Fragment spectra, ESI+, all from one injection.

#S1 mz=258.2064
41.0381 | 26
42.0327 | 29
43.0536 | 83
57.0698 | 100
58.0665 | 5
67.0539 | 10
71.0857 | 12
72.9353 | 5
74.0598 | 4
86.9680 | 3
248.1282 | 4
Likely formula C14H27NO3 ([M+H]+, ion C14H28NO3+). Estimated probability 0.70. Eluted at 3.5 min.
Fragment ions: 41.0381 = C3H5+; 42.0327 = C2H4N+; 43.0536 = C3H7+; 57.0698 = C4H9+; 67.0539 = C5H7+; 71.0857 = C5H11+

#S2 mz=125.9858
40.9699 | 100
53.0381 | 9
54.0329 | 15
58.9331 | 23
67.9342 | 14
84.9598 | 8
Reads as inorganic or metal-containing ion. Estimated probability 0.80. Eluted at 3.5 min.

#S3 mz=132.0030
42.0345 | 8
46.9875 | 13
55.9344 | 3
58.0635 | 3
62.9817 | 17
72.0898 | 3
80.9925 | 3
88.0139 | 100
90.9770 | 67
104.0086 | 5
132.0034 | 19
Reads as inorganic or metal-containing ion. A better scan would help confirm this. Estimated probability 0.78. Eluted at 3.5 min.

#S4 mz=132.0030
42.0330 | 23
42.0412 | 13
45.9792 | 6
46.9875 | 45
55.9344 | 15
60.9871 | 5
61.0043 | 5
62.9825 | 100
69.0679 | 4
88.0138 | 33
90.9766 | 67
Reads as inorganic or metal-containing ion. Estimated probability 0.80. Eluted at 3.5 min.

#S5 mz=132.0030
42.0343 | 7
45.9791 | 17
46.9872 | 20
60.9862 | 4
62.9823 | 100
Reads as inorganic or metal-containing ion. Estimated probability 0.80. Eluted at 3.5 min.

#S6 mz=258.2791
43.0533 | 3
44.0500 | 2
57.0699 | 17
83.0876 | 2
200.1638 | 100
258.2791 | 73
Ion formula C16H36NO+; adduct and structure open. A better scan would help confirm this. Eluted at 3.5 min.

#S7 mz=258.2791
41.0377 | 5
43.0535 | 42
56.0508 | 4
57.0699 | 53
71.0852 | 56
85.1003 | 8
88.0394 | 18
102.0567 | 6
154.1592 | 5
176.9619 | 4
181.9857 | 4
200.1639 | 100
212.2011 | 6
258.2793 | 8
Ion formula C16H36NO+; adduct and structure open. A better scan would help confirm this. Estimated probability 0.97. Eluted at 3.5 min.
Fragment ions: 41.0377 = C3H5+; 43.0535 = C3H7+; 57.0699 = C4H9+; 71.0852 = C5H11+; 85.1003 = C6H13+; 258.2793 = C16H36NO+ precursor

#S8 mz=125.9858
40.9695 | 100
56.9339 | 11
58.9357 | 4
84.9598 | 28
Reads as inorganic or metal-containing ion. A better scan would help confirm this. Estimated probability 0.77. Eluted at 3.5 min.

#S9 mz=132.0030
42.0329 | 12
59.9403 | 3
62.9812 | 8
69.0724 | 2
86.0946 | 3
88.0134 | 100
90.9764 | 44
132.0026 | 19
Reads as inorganic or metal-containing ion. A better scan would help confirm this. Estimated probability 0.78. Eluted at 3.5 min.

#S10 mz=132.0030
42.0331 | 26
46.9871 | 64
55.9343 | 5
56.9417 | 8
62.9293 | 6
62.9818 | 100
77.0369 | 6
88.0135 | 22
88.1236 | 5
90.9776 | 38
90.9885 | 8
Reads as inorganic or metal-containing ion. Estimated probability 0.80. Eluted at 3.5 min.

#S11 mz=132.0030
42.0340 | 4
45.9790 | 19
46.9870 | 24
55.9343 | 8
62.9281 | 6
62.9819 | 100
Reads as inorganic or metal-containing ion. Estimated probability 0.80. Eluted at 3.5 min.

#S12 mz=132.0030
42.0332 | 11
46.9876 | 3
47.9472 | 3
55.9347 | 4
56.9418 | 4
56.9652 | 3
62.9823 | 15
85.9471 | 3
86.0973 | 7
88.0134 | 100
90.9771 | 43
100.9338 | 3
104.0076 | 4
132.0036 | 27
Reads as inorganic or metal-containing ion. A better scan would help confirm this. Estimated probability 0.78. Eluted at 3.6 min.

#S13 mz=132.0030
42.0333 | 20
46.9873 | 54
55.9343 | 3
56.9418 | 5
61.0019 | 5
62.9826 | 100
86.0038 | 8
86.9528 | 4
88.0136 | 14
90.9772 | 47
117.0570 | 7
Reads as inorganic or metal-containing ion. Estimated probability 0.80. Eluted at 3.6 min.

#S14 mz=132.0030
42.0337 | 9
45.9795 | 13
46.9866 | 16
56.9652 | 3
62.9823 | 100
Reads as inorganic or metal-containing ion. Estimated probability 0.80. Eluted at 3.6 min.

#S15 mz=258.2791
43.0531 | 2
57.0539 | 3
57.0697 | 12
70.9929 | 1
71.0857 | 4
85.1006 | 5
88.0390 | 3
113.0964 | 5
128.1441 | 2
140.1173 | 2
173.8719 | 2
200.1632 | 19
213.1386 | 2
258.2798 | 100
Ion formula C16H36NO+; adduct and structure open. A better scan would help confirm this. Eluted at 3.6 min.

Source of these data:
Sample origin: Phaeobacter piscinae
Instrument: 6540 Q-TOF LC/MS
Preparation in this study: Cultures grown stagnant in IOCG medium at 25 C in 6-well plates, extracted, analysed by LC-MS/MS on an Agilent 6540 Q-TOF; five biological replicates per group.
Strain: S26
Genome: PRJNA266107
Time: 72 h
Genotype: tdaB deletion mutant
Project: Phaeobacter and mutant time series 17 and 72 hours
